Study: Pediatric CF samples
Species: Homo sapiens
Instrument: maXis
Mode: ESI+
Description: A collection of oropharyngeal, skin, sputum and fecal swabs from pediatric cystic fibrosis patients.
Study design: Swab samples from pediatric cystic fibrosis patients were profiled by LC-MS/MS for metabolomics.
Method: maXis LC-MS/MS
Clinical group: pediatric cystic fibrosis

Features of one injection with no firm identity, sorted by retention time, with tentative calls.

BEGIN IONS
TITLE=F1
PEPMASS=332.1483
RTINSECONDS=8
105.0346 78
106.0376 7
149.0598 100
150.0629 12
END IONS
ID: [M+NH4]+ of C18H18O5: Diethylene glycol dibenzoate, O=C(OCCOCCOC(=O)c1ccccc1)c1ccccc1. Class: Benzene and substituted derivatives. A better scan would help confirm this.
Ranked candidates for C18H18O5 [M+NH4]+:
- Diethylene glycol dibenzoate, O=C(OCCOCCOC(=O)c1ccccc1)c1ccccc1 91%
- other 9%

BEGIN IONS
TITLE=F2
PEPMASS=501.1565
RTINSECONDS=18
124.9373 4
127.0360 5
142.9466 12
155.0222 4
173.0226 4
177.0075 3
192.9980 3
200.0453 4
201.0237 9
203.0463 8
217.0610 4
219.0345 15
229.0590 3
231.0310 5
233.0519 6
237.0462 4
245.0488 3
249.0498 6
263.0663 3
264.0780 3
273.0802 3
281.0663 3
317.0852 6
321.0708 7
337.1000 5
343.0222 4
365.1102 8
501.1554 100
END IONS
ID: Best ion formula, uncertain: C20H30NaO13+. A better scan would help confirm this.

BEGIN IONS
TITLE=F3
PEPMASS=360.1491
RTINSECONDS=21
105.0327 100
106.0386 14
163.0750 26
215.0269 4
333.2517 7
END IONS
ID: Likely formula C12H22O11 ([M+NH4]+, ion C12H26NO11+). A better scan would help confirm this.
